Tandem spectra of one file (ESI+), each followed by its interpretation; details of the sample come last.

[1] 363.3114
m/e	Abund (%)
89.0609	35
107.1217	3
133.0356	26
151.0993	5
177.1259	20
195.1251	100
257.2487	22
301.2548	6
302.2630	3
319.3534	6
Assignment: The ion is C20H43O5+. Some main peaks are unassigned, so the spectrum may be mixed. RT = 5.5 min

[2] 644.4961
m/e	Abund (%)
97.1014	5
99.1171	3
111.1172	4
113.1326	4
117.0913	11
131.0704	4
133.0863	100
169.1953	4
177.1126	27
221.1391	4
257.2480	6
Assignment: Tentatively CCCCCCCCCCCCOCCOCCOCCOCCOCCOCCOCCOCCOCCOCCO or a related isomer (C32H66O11, [M+NH4]+). Class: Organooxygen compounds. RT = 5.5 min.
Peak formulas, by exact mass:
  97.1014 C7H13+
  117.0913 C6H13O2+
  131.0704 C6H11O3+
  133.0863 C6H13O3+
  169.1953 C12H25+
  177.1126 C8H17O4+
  257.2480 C16H33O2+
Ranked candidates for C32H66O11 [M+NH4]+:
  CCCCCCCCCCCCOCCOCCOCCOCCOCCOCCOCCOCCOCCOCCO 0.70
  something else 0.30

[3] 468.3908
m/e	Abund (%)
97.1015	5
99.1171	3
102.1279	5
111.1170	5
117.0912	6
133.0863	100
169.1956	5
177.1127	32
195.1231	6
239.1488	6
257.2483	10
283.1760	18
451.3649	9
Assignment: Tentatively Hexaethylene glycol monododecyl ether, CCCCCCCCCCCCOCCOCCOCCOCCOCCOCCO or a related isomer (C24H50O7, [M+NH4]+). RT = 5.6 min.
Peak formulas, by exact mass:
  97.1015 C7H13+
  111.1170 C8H15+
  117.0912 C6H13O2+
  169.1956 C12H25+
  195.1231 C8H19O5+
  239.1488 C10H23O6+
  257.2483 C16H33O2+
  283.1760 C12H27O7+
  451.3649 C24H51O7+ (NH3 lost)
Ranked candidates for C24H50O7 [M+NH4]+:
  Hexaethylene glycol monododecyl ether, CCCCCCCCCCCCOCCOCCOCCOCCOCCOCCO 0.34
  something else 0.66

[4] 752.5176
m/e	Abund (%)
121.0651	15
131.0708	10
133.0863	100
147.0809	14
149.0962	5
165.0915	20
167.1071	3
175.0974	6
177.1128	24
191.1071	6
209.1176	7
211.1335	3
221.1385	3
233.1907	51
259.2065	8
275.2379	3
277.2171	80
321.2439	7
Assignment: Tentatively CC(C)(C)CC(C)(C)c1ccc(OCCOCCOCCOCCOCCOCCOCCOCCOCCOCCOCCOCCO)cc1 or a related isomer (C38H70O13, [M+NH4]+). RT = 5.6 min.
Peak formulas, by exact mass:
  121.0651 C8H9O+
  131.0708 C6H11O3+
  133.0863 C6H13O3+
  147.0809 C10H11O+
  149.0962 C10H13O+
  165.0915 C10H13O2+
  175.0974 C8H15O4+
  177.1128 C8H17O4+
  191.1071 C12H15O2+
  209.1176 C12H17O3+
  233.1907 C16H25O+
  259.2065 C18H27O+
  277.2171 C18H29O2+
  321.2439 C20H33O3+
Ranked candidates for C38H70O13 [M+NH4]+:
  CC(C)(C)CC(C)(C)c1ccc(OCCOCCOCCOCCOCCOCCOCCOCCOCCOCCOCCOCCO)cc1 0.42
  CCCCCCCCc1ccc(OCCOCCOCCOCCOCCOCCOCCOCCOCCOCCOCCOCCO)cc1 0.17
  something else 0.41

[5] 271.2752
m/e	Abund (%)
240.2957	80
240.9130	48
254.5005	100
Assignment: Tentative composition C16H35N2O+. A better scan would help confirm this. Some main peaks are unassigned, so the spectrum may be mixed. RT = 5.6 min

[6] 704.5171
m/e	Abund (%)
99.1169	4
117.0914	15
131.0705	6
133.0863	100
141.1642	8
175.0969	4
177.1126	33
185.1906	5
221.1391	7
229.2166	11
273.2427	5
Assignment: Tentatively CCCCCCCCCCOCCOCCOCCOCCOCCOCCOCCOCCOCCOCCOCCOCCO or a related isomer (C34H70O13, [M+NH4]+). Class: Organooxygen compounds. RT = 5.7 min.
Peak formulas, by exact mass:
  99.1169 C7H15+
  117.0914 C6H13O2+
  131.0705 C6H11O3+
  133.0863 C6H13O3+
  141.1642 C10H21+
  177.1126 C8H17O4+
  185.1906 C12H25O+
  221.1391 C10H21O5+
  229.2166 C14H29O2+
  273.2427 C16H33O3+
Ranked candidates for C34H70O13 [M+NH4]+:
  CCCCCCCCCCOCCOCCOCCOCCOCCOCCOCCOCCOCCOCCOCCOCCO 0.55
  something else 0.45

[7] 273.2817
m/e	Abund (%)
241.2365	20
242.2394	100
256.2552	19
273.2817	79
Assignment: Neutral losses: NH3 to 256.2552, CH5N to 242.2394. No confident formula. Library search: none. RT = 5.7 min

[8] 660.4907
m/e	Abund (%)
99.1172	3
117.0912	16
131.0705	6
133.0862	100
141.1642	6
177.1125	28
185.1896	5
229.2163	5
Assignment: Tentatively CCCCCCCCCCOCCOCCOCCOCCOCCOCCOCCOCCOCCOCCOCCO or a related isomer (C32H66O12, [M+NH4]+). Class: Organooxygen compounds. RT = 5.7 min.
Peak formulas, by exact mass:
  117.0912 C6H13O2+
  131.0705 C6H11O3+
  133.0862 C6H13O3+
  141.1642 C10H21+
  177.1125 C8H17O4+
  185.1896 C12H25O+
  229.2163 C14H29O2+
Ranked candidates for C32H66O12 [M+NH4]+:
  CCCCCCCCCCOCCOCCOCCOCCOCCOCCOCCOCCOCCOCCOCCO 0.66
  CC(C)CCCCCCCOCCOCCOCCOCCOCCOCCOCCOCCOCCOCCOCCO 0.03
  something else 0.31

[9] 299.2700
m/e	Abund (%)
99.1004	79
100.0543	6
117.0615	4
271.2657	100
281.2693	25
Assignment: The ion is C17H35N2O2+. A better scan would help confirm this. Some main peaks are unassigned, so the spectrum may be mixed. RT = 5.8 min

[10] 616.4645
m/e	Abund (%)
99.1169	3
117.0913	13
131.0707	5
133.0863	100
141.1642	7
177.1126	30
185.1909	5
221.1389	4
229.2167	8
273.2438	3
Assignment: Tentatively CCCCCCCCCCOCCOCCOCCOCCOCCOCCOCCOCCOCCOCCO or a related isomer (C30H62O11, [M+NH4]+). Class: Organooxygen compounds. RT = 5.8 min.
Peak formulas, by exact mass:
  117.0913 C6H13O2+
  131.0707 C6H11O3+
  133.0863 C6H13O3+
  141.1642 C10H21+
  177.1126 C8H17O4+
  185.1909 C12H25O+
  229.2167 C14H29O2+
Ranked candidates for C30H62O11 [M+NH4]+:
  CCCCCCCCCCOCCOCCOCCOCCOCCOCCOCCOCCOCCOCCO 0.59
  something else 0.41

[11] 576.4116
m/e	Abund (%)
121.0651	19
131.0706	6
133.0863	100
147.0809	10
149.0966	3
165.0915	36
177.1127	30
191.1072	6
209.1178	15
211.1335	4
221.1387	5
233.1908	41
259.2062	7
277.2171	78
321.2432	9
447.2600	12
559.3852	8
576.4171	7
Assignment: [M+NH4]+ of C30H54O9; best candidate, uncertain: Anapoe-X-114, CC(C)(C)CC(C)(C)c1ccc(OCCOCCOCCOCCOCCOCCOCCOCCO)cc1. RT = 5.9 min.
Peak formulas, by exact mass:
  121.0651 C8H9O+
  131.0706 C6H11O3+
  133.0863 C6H13O3+
  147.0809 C10H11O+
  165.0915 C10H13O2+
  177.1127 C8H17O4+
  191.1072 C12H15O2+
  209.1178 C12H17O3+
  221.1387 C10H21O5+
  233.1908 C16H25O+
  259.2062 C18H27O+
  277.2171 C18H29O2+
  447.2600 C22H39O9+
  559.3852 C30H55O9+ (NH3 lost)
  576.4171 precursor
Ranked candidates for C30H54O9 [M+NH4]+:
  Anapoe-X-114, CC(C)(C)CC(C)(C)c1ccc(OCCOCCOCCOCCOCCOCCOCCOCCO)cc1 0.61
  something else 0.39

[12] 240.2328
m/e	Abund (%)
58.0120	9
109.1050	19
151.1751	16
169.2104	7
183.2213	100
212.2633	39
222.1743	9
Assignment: Tentative composition C15H30NO+. A better scan would help confirm this. Some main peaks are unassigned, so the spectrum may be mixed. RT = 6.0 min

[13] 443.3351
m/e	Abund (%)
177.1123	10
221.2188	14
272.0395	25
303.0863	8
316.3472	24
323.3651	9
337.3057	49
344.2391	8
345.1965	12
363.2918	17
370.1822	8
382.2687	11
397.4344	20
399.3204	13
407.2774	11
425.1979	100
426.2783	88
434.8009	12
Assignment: The ion is C23H48NaO6+. Another ion of the same compound would help confirm this. RT = 6.0 min

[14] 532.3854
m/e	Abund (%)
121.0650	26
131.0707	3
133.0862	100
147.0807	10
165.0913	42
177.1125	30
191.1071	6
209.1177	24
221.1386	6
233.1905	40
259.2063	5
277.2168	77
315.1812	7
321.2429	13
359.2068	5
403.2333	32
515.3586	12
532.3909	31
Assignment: [M+NH4]+ of C28H50O8, probably CC(C)(C)CC(C)(C)c1ccc(OCCOCCOCCOCCOCCOCCOCCO)cc1. RT = 6.0 min.
Peak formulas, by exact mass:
  121.0650 C8H9O+
  147.0807 C10H11O+
  165.0913 C10H13O2+
  191.1071 C12H15O2+
  209.1177 C12H17O3+
  233.1905 C16H25O+ (piece *CCOc1ccc(C(C)(C)CC(C)(C)C)cc1)
  259.2063 C18H27O+
  277.2168 C18H29O2+ (piece *CCOCCOc1ccc(C(C)(C)CC(C)(C)C)cc1)
  315.1812 C16H27O6+
  359.2068 C18H31O7+
  403.2333 C20H35O8+ (piece *c1ccc(OCCOCCOCCOCCOCCOCCOCCO)cc1)
  515.3586 C28H51O8+ (NH3 lost)
  532.3909 precursor
Ranked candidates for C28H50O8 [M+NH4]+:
  CC(C)(C)CC(C)(C)c1ccc(OCCOCCOCCOCCOCCOCCOCCO)cc1 0.74
  something else 0.26

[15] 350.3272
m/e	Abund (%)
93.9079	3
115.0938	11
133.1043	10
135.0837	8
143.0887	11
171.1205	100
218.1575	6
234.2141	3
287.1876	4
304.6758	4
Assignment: Tentative composition C19H44NO4+. This spectrum alone may not be enough to confirm it. Some main peaks are unassigned, so the spectrum may be mixed. RT = 6.1 min

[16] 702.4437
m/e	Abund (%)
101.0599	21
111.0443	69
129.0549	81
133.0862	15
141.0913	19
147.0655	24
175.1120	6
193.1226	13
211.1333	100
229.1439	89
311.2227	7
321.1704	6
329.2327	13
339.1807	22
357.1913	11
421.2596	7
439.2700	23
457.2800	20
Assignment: Likely formula C36H60O12 ([M+NH4]+, ion C36H64NO12+). RT = 6.1 min.
Peak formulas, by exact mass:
  101.0599 C5H9O2+
  111.0443 C6H7O2+
  129.0549 C6H9O3+
  133.0862 C6H13O3+
  141.0913 C8H13O2+
  147.0655 C6H11O4+
  175.1120 C12H15O+
  193.1226 C12H17O2+
  211.1333 C12H19O3+
  229.1439 C12H21O4+
  311.2227 C18H31O4+
  321.1704 C18H25O5+
  329.2327 C18H33O5+
  339.1807 C18H27O6+
  357.1913 C18H29O7+
  421.2596 C24H37O6+
  439.2700 C24H39O7+
  457.2800 C24H41O8+

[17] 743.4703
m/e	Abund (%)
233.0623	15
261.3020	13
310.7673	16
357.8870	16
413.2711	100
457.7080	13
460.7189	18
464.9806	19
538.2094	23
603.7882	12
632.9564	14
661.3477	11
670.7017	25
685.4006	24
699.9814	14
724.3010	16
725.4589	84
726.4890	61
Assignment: Tentative composition C38H67N2O12+. Another ion of the same compound would help confirm this. Some main peaks are unassigned, so the spectrum may be mixed. RT = 6.1 min

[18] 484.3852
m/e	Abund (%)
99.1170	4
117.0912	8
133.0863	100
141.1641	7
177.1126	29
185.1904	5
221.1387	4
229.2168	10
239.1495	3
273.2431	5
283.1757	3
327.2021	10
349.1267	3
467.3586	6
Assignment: Tentatively CCCCCCCCCCOCCOCCOCCOCCOCCOCCOCCO or a related isomer (C24H50O8, [M+NH4]+). RT = 6.1 min.
Peak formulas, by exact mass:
  99.1170 C7H15+
  117.0912 C6H13O2+
  133.0863 C6H13O3+
  141.1641 C10H21+
  177.1126 C8H17O4+
  185.1904 C12H25O+
  221.1387 C10H21O5+
  229.2168 C14H29O2+
  327.2021 C14H31O8+
  467.3586 C24H51O8+ (NH3 lost)
Ranked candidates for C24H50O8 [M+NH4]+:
  CCCCCCCCCCOCCOCCOCCOCCOCCOCCOCCO 0.56
  CC(C)CCCCCCCOCCOCCOCCOCCOCCOCCOCCO 0.04
  something else 0.40

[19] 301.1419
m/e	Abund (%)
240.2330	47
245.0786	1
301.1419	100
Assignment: Tentative composition C16H22NaO4+. A better scan would help confirm this. RT = 6.1 min

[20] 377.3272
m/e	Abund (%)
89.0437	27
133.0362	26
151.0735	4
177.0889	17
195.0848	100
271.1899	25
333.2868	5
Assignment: The ion is C21H45O5+. A better scan would help confirm this. Some main peaks are unassigned, so the spectrum may be mixed. RT = 6.1 min

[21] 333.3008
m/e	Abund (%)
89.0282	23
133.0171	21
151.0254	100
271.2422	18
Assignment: The ion is C19H41O4+. A better scan would help confirm this. Some main peaks are unassigned, so the spectrum may be mixed. RT = 6.2 min

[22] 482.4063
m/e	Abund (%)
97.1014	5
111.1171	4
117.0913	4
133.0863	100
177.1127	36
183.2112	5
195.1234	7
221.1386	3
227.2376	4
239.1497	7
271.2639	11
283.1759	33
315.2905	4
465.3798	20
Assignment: Likely formula C25H52O7 ([M+NH4]+, ion C25H56NO7+). RT = 6.2 min.
Peak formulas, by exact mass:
  97.1014 C7H13+
  111.1171 C8H15+
  117.0913 C6H13O2+
  183.2112 C13H27+
  195.1234 C8H19O5+
  227.2376 C15H31O+
  239.1497 C10H23O6+
  283.1759 C12H27O7+
  465.3798 C25H53O7+ (NH3 lost)
Ranked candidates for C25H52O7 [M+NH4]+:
  CCCCCCCCCCCCCOCCOCCOCCOCCOCCOCCO 0.15
  CCCCCCCCCCCC(C)OCCOCCOCCOCCOCCOCCO (in silico) 0.08
  something else 0.77

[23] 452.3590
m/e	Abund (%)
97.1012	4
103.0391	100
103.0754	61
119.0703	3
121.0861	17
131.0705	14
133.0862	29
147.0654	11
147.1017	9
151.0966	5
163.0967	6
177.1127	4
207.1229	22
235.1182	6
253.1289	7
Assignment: Ranked ion formulas (unconfirmed): C23H50NO7+ 0.67. The first would be C23H46O7 as [M+NH4]+. Under C23H50NO7+: fragment formulas: 253.1289 C10H21O7+, 235.1182 C10H19O6+, 207.1229 C9H19O5+, 163.0967 C7H15O4+, 151.0966 C6H15O4+, 147.1017 C7H15O3+, 147.0654 C6H11O4+, 133.0862 C6H13O3+, 131.0705 C6H11O3+, 121.0861 C5H13O3+, 103.0754 C5H11O2+, 103.0391 C4H7O3+, 97.1012 C7H13+. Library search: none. RT = 6.3 min

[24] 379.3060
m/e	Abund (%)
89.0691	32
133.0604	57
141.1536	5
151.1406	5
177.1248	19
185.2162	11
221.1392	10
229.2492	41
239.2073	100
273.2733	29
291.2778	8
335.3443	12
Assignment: The ion is C20H43O6+. A better scan would help confirm this. Some main peaks are unassigned, so the spectrum may be mixed. RT = 6.3 min

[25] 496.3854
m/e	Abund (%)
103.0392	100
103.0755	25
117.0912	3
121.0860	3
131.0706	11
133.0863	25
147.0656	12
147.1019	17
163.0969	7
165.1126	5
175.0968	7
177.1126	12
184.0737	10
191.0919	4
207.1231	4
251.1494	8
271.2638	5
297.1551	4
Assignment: [M+NH4]+ of C25H50O8; probably CCCCCCCCCCCCCOCCOCCOCCOCCOCCOCC(=O)O or a near isomer. RT = 6.4 min.
Peak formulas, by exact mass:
  103.0392 C4H7O3+
  103.0755 C5H11O2+
  131.0706 C6H11O3+
  133.0863 C6H13O3+
  147.0656 C6H11O4+
  147.1019 C7H15O3+
  163.0969 C7H15O4+
  165.1126 C7H17O4+
  175.0968 C8H15O4+
  177.1126 C8H17O4+
  184.0737 C9H12O4+•
  207.1231 C9H19O5+
  251.1494 C11H23O6+
  271.2638 C17H35O2+
  297.1551 C12H25O8+
Ranked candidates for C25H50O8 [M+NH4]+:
  CCCCCCCCCCCCCOCCOCCOCCOCCOCCOCC(=O)O 0.72
  something else 0.28

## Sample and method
Species: Homo sapiens
Acquired on: LTQ Orbitrap Velos
Material: cells
Strain: HEK293T
Treatment: viral protein NSP4 plasmid
Time: 48 h
Data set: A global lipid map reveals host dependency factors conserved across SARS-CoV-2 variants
